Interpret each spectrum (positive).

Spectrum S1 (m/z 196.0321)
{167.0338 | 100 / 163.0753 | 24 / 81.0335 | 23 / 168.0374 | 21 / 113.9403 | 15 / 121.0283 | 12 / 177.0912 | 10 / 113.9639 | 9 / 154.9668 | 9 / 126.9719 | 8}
C9H7O5+; most likely C9H6O5 as [M+H]+. No structure assigned. The selected precursor is its M+1 isotope peak. (p = 0.77). Retention 257 s.

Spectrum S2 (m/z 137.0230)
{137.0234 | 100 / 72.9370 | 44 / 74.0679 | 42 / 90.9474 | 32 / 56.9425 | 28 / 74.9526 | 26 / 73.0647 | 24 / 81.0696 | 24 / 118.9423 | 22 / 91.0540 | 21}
Ion formula probably C7H5O3+. Some main peaks are unassigned, so the spectrum may be mixed. Retention 224 s.

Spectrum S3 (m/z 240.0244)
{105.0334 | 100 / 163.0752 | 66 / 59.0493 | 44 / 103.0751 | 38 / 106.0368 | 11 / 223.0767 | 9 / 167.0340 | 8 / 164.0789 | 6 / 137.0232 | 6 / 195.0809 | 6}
No confident match or formula. Retention 270 s.

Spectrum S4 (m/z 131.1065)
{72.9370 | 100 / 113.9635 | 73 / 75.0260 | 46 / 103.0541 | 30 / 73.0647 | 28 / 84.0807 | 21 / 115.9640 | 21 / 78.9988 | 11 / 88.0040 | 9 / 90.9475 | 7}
Fragments with one fitting formula: 84.0807 C5H10N+, 73.0647 C4H9O+. Often a marker: 84.0807 (lysine or pipecolate immonium); isomers are possible. Retention 245 s.

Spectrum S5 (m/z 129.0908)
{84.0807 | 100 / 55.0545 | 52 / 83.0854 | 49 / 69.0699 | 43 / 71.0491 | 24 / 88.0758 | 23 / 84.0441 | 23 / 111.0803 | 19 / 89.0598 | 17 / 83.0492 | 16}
Losses from the precursor: H2O to 111.0803, CH2O2 to 83.0854, C2H6O to 83.0492, C2H4O2 to 69.0699. Fragments with one fitting formula: 111.0803 C7H11O+, 89.0598 C4H9O2+, 88.0758 C4H10NO+, 84.0807 C5H10N+, 84.0441 C4H6NO+, 83.0854 C6H11+, 83.0492 C5H7O+, 71.0491 C4H7O+, 69.0699 C5H9+, 55.0545 C4H7+. Often a marker: 89.0598 (polyethylene glycol unit), 84.0807 (lysine or pipecolate immonium), 84.0441 (glutamate or glutamine fragment); isomers are possible. Retention 234 s.

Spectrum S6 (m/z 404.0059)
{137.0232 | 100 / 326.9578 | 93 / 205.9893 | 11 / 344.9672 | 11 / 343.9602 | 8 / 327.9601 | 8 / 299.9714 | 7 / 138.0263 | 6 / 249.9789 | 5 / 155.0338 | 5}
Likely inorganic or metal-containing ion. (p = 0.80). Retention 277 s.

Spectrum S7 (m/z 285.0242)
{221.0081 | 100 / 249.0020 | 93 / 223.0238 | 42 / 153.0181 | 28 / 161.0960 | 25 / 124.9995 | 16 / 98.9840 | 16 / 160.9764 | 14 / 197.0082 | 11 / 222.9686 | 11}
Ion formula probably C11H9O9+. (p = 0.54). Retention 256 s.
Peak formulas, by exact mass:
- 223.0238 C10H7O6+
- 197.0082 C8H5O6+
- 153.0181 C7H5O4+

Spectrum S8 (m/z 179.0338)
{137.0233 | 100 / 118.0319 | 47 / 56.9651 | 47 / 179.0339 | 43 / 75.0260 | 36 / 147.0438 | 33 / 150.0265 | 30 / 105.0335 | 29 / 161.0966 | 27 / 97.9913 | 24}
C9H7O4+; most likely C9H6O4 as [M+H]+. No structure assigned. Retention 268 s.

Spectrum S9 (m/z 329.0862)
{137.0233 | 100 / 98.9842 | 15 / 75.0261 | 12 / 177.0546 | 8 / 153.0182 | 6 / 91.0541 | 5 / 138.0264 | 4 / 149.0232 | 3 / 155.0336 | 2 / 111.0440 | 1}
Ion formula probably C14H17O9+. (p = 0.64). Retention 256 s.
Ranked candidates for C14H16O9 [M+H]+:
- O=C(OC1CC(O)(C(=O)O)CC(O)C1O)c1ccc(O)c(O)c1 (in silico) (0.10)
- none of these (0.90)
Peak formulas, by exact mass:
- 177.0546 C10H9O3+
- 153.0182 C7H5O4+
- 137.0233 C7H5O3+
- 91.0541 C7H7+

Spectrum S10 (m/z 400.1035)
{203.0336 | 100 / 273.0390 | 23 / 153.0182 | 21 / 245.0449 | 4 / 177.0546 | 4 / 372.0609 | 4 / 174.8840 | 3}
Formula candidates: C20H18NO8+ (86% of fragment height). Retention 221 s.

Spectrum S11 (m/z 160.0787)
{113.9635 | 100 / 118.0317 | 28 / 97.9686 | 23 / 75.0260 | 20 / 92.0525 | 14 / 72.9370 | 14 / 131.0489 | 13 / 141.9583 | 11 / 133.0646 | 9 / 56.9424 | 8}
Losses from the precursor: C3H6 to 118.0317. Retention 263 s.

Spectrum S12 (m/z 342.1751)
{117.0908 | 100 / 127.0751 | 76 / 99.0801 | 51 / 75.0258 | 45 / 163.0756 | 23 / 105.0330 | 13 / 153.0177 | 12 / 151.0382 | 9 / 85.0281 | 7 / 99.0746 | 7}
C13H28NO9+; most likely C13H24O9 as [M+NH4]+. No structure assigned. (p = 0.79). Retention 223 s.
Peak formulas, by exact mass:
- 163.0756 C10H11O2+
- 153.0177 C7H5O4+
- 151.0382 C8H7O3+
- 127.0751 C7H11O2+
- 117.0908 C6H13O2+
- 105.0330 C7H5O+
- 99.0801 C6H11O+
- 85.0281 C4H5O2+

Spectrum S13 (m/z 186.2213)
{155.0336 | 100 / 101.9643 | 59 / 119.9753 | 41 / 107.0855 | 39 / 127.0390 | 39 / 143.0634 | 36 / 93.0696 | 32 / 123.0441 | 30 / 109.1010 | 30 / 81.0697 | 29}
Ion formula probably C12H28N+. Some main peaks are unassigned, so the spectrum may be mixed. Retention 275 s.

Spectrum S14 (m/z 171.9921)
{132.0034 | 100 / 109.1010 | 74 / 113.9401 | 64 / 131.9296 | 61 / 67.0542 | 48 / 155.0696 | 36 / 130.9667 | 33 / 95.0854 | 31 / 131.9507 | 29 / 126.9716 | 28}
Losses from the precursor: CH3NO to 126.9716. Retention 232 s.

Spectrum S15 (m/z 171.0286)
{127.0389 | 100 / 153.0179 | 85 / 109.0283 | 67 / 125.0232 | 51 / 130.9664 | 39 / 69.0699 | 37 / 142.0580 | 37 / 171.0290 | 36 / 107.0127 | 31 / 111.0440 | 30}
Tentatively Gallic acid, O=C(O)c1cc(O)c(O)c(O)c1 or a related isomer (C7H6O5, [M+H]+). Retention 226 s.

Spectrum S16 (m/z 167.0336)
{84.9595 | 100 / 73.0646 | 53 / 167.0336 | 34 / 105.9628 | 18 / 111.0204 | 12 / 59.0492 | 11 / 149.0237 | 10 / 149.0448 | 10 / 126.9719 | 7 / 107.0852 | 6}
C8H7O4+; most likely C8H6O4 as [M+H]+. No structure assigned. Some main peaks are unassigned, so the spectrum may be mixed. Retention 217 s.

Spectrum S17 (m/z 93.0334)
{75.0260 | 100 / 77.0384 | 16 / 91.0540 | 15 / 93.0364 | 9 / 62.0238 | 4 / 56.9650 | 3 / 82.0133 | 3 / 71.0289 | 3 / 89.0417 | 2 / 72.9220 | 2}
Ion formula C6H5O+; adduct and structure open. This ion alone may not settle the call. Retention 270 s.

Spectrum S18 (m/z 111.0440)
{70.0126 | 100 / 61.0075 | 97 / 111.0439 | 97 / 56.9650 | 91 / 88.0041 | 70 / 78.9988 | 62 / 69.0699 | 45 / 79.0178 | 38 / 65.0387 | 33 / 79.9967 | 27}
C6H7O2+; most likely C6H6O2 as [M+H]+. No structure assigned. Some main peaks are unassigned, so the spectrum may be mixed. Retention 267 s.

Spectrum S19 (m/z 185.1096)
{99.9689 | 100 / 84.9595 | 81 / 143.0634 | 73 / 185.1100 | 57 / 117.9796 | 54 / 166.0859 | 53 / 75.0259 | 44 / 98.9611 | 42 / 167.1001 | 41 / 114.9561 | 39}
Losses from the precursor: H2O to 167.1001, C3H6 to 143.0634. Retention 273 s.

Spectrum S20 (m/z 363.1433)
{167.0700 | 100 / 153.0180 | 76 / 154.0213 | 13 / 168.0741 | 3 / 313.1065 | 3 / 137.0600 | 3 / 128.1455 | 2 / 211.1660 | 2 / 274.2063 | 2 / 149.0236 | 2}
C19H23O7+; most likely C19H22O7 as [M+H]+. No structure assigned. (p = 0.79). Retention 261 s.
Peak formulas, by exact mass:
- 167.0700 C9H11O3+
- 153.0180 C7H5O4+

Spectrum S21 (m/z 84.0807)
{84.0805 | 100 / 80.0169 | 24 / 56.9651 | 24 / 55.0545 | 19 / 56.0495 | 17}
C5H10N+; most likely C5H9N as [M+H]+. No structure assigned. Retention 227 s.

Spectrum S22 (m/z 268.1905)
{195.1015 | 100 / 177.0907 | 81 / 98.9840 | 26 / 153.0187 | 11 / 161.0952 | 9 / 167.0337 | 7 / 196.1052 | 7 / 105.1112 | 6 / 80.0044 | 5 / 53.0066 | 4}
Ion formula C15H26NO3+; adduct and structure open. Some main peaks are unassigned, so the spectrum may be mixed. Retention 257 s.

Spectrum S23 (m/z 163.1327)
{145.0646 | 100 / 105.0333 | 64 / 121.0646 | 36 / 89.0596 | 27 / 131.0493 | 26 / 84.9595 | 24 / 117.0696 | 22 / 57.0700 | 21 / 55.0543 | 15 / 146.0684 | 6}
C8H19O3+; most likely C8H18O3 as [M+H]+. No structure assigned. Some main peaks are unassigned, so the spectrum may be mixed. Retention 243 s.

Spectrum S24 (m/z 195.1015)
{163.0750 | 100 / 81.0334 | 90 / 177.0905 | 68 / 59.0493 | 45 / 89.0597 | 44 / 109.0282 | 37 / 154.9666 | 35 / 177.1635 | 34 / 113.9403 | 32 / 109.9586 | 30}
C11H15O3+; most likely C11H14O3 as [M+H]+. No structure assigned. (p = 0.89). Retention 244 s.
Peak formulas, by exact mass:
- 177.0905 C11H13O2+
- 163.0750 C10H11O2+
- 109.0282 C6H5O2+
- 81.0334 C5H5O+
- 59.0493 C3H7O+

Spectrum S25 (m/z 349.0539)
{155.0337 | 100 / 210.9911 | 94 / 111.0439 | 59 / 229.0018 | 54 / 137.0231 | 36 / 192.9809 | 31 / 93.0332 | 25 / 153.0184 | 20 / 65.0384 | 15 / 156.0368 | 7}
C14H14NaO9+; most likely C14H14O9 as [M+Na]+. No structure assigned. This ion alone may not settle the call. (p = 0.82). Retention 275 s.
Peak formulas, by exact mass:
- 155.0337 C7H7O4+
- 153.0184 C7H5O4+
- 137.0231 C7H5O3+
- 111.0439 C6H7O2+
- 93.0332 C6H5O+
- 65.0384 C5H5+

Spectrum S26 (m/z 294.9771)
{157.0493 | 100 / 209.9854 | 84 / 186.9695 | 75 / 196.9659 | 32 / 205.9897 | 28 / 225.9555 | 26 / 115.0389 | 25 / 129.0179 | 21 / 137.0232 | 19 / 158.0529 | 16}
No annotation. Retention 268 s.

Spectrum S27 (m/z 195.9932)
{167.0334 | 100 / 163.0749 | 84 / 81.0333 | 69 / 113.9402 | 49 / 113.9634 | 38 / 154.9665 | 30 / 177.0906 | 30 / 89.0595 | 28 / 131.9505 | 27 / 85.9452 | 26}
Unassigned. Retention 216 s.

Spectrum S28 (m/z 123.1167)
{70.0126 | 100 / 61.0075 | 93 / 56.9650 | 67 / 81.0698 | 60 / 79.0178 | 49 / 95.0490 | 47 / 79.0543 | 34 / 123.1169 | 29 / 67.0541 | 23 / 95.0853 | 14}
Ion formula probably C9H15+. Possibly formed in the source. Retention 259 s.

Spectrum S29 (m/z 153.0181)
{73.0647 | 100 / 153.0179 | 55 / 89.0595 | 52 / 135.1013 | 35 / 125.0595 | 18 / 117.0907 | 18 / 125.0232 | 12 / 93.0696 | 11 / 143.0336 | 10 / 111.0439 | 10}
Ion formula probably C7H5O4+. Some main peaks are unassigned, so the spectrum may be mixed. Retention 231 s.

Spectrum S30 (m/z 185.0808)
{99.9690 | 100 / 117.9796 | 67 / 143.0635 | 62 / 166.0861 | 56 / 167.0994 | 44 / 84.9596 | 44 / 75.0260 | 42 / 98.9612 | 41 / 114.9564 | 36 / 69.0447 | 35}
C9H13O4+; most likely C9H12O4 as [M+H]+. No structure assigned. Some main peaks are unassigned, so the spectrum may be mixed. Retention 275 s.

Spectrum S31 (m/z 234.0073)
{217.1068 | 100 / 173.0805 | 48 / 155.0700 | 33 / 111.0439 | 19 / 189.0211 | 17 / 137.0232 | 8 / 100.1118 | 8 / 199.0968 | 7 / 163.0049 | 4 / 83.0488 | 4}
Fragments with one fitting formula: 111.0439 C6H7O2+. Retention 268 s.

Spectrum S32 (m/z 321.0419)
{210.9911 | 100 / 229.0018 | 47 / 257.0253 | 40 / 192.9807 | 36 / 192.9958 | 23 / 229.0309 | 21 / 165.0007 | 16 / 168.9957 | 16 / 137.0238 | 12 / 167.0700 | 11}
Reads as calcium adduct ion (CaC18H12NONa+). (p = 0.54). Retention 279 s.

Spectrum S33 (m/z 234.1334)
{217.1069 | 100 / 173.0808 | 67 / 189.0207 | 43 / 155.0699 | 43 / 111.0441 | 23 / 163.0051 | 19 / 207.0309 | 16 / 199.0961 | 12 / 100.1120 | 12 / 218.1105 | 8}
Tentatively Lactone G (AA-DEG), O=C1CCCCC(=O)OCCOCCO1 (C10H16O5, [M+NH4]+). (p = 0.53). Retention 250 s.
Ranked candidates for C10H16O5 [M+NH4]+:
- Lactone G (AA-DEG), O=C1CCCCC(=O)OCCOCCO1 (0.53)
- none of these (0.47)
Peak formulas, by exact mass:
- 217.1069 C10H17O5+
- 199.0961 C10H15O4+
- 173.0808 C8H13O4+
- 155.0699 C8H11O3+
- 111.0441 C6H7O2+

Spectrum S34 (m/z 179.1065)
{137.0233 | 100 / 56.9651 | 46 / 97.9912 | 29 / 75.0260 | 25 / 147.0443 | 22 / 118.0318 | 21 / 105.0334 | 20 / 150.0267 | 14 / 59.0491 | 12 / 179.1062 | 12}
C11H15O2+; most likely C11H14O2 as [M+H]+. No structure assigned. Some main peaks are unassigned, so the spectrum may be mixed. Retention 272 s.

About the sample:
Listed for the study as a whole: Aspergillaceae sp., Meruliaceae sp.
Acquired on: Q Exactive Plus
Study design: Thirty wood species were naturally inoculated, wetted and held at high humidity to study microbial growth. Ethanol swab extracts of the microbial growth (SE) and methanol/water extracts of unwetted wood shavings (WS) were analysed by LC-MS/MS to relate wood chemistry to microbial growth.
Extract: 50/50 methanol/water
Material: unwetted wood shavings
Project: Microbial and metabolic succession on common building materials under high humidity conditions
